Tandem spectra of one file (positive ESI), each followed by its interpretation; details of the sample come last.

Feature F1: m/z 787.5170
large (above 15% of base peak)	84.0805 [C5H10N+],201.1231 [C9H17N2O3+],283.1286,287.2690 [C16H35N2O2+],301.1392,487.3848 [C25H51N4O5+],501.2545 [C22H37N4O9+],787.5162 [precursor]
small (below 15%)	100.0392 [C4H6NO2+],102.0912 [C5H12NO+],138.0908,154.0860 [C8H12NO2+],165.1021 [C9H13N2O+],168.1018,184.0965 [C9H14NO3+],202.1258,219.1338,284.1318,302.1425,369.2744,401.2393,414.2151
Best ion formula, uncertain: C38H71N6O11+. Confidence 0.54. Observed at 10.6 min.

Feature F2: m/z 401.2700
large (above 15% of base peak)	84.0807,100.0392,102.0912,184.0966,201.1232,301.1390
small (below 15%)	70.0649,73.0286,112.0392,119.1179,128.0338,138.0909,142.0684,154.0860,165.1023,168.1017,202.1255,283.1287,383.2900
By mass alone: 119.1179 C5H15N2O+, 112.0392 C5H6NO2+, 100.0392 C4H6NO2+, 84.0807 C5H10N+. Observed at 11.2 min.

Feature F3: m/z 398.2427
large (above 15% of base peak)	114.1277 [C7H16N+],398.2416 [precursor]
small (below 15%)	84.0808 [C5H10N+],201.1241 [C9H17N2O3+]
Best ion formula, uncertain: C23H32N3O3+. Confidence 0.60. Observed at 10.8 min.

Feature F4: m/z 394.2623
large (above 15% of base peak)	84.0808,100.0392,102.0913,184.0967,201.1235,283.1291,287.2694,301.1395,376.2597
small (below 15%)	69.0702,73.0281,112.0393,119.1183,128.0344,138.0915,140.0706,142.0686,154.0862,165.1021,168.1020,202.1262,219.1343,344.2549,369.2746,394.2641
By mass alone: 138.0915 C8H12NO+, 119.1183 C5H15N2O+, 112.0393 C5H6NO2+, 100.0392 C4H6NO2+, 84.0808 C5H10N+. Observed at 10.7 min.

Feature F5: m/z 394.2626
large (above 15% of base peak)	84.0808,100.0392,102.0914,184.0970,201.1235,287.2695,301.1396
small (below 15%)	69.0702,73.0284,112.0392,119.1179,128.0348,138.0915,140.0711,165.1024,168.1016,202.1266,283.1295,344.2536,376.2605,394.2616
By mass alone: 138.0915 C8H12NO+, 119.1179 C5H15N2O+, 112.0392 C5H6NO2+, 100.0392 C4H6NO2+, 84.0808 C5H10N+. Observed at 10.7 min.

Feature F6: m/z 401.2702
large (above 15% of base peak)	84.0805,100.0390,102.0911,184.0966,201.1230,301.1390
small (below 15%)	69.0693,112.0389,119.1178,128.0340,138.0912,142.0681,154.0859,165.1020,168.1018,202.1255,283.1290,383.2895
By mass alone: 119.1178 C5H15N2O+, 112.0389 C5H6NO2+, 100.0390 C4H6NO2+, 84.0805 C5H10N+. Observed at 11.1 min.

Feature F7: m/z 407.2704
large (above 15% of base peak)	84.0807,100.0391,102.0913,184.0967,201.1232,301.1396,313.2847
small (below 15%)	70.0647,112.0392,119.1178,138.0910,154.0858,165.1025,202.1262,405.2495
By mass alone: 119.1178 C5H15N2O+, 112.0392 C5H6NO2+, 100.0391 C4H6NO2+, 84.0807 C5H10N+. Observed at 11.1 min.

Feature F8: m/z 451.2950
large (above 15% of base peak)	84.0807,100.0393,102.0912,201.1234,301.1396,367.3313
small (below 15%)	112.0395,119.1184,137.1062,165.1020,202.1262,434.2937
By mass alone: 119.1184 C5H15N2O+, 112.0395 C5H6NO2+, 100.0393 C4H6NO2+, 84.0807 C5H10N+. Observed at 11.1 min.

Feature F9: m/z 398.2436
large (above 15% of base peak)	114.1279 [C7H16N+],201.1238 [C9H17N2O3+],398.2419 [precursor]
small (below 15%)	84.0806 [C5H10N+],100.0393 [C4H6NO2+],165.1021 [C9H13N2O+]
Best ion formula, uncertain: C23H32N3O3+. Confidence 0.60. Observed at 10.7 min.

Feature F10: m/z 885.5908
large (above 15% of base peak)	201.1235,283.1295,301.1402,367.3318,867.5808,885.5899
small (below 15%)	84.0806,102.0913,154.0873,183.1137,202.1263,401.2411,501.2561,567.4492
Mass differences fit H2O to 867.5808. By mass alone: 84.0806 C5H10N+. Observed at 11.0 min.

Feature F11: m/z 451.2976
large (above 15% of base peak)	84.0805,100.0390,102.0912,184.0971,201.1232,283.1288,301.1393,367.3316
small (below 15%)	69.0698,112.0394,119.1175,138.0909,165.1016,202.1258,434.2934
By mass alone: 119.1175 C5H15N2O+, 112.0394 C5H6NO2+, 100.0390 C4H6NO2+, 84.0805 C5H10N+. Observed at 11.2 min.

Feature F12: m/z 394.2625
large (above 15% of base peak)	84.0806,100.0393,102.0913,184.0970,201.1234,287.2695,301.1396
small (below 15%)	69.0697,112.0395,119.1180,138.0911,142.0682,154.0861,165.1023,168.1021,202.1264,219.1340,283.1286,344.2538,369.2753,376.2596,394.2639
By mass alone: 119.1180 C5H15N2O+, 112.0395 C5H6NO2+, 100.0393 C4H6NO2+, 84.0806 C5H10N+. Observed at 10.7 min.

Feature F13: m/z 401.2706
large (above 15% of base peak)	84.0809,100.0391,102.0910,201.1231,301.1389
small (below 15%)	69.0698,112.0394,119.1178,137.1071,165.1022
By mass alone: 137.1071 C8H13N2+, 119.1178 C5H15N2O+, 112.0394 C5H6NO2+, 100.0391 C4H6NO2+, 84.0809 C5H10N+. Observed at 11.0 min.

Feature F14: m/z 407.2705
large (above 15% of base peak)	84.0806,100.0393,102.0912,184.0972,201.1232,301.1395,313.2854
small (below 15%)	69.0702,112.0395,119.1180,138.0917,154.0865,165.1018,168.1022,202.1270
By mass alone: 154.0865 C8H12NO2+, 138.0917 C8H12NO+, 119.1180 C5H15N2O+, 112.0395 C5H6NO2+, 100.0393 C4H6NO2+, 84.0806 C5H10N+. Observed at 11.0 min.

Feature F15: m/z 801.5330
large (above 15% of base peak)	201.1231 [C9H17N2O3+],283.1285,301.1393,801.5312 [precursor]
small (below 15%)	84.0806 [C5H10N+],100.0391,102.0910 [C5H12NO+],165.1025 [C9H13N2O+],183.1123 [C9H15N2O2+],184.0964 [C9H14NO3+],202.1261,383.2897,401.2397,501.2553 [C22H37N4O9+],502.4035
Best ion formula, uncertain: C39H73N6O11+. Confidence 0.53. Observed at 11.2 min.

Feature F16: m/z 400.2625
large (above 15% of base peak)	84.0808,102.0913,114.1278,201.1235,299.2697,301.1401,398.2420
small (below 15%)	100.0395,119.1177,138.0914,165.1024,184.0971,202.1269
By mass alone: 114.1278 C7H16N+, 100.0395 C4H6NO2+, 84.0808 C5H10N+. Observed at 10.7 min.

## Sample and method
Species: Pleionea
MS platform: impact II
Study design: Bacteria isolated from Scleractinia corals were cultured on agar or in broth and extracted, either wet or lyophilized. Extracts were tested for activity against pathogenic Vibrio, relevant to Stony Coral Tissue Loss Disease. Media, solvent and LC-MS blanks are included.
Preparation in this study: Cultures on agar or in broth extracted with 2:2:1 MeOH:EtOAc:H2O, wet or lyophilized; LC-MS/MS on a Bruker impact II QTOF.
Strain: CnH1-48
Extract: Lyophilized
Medium: agar
Data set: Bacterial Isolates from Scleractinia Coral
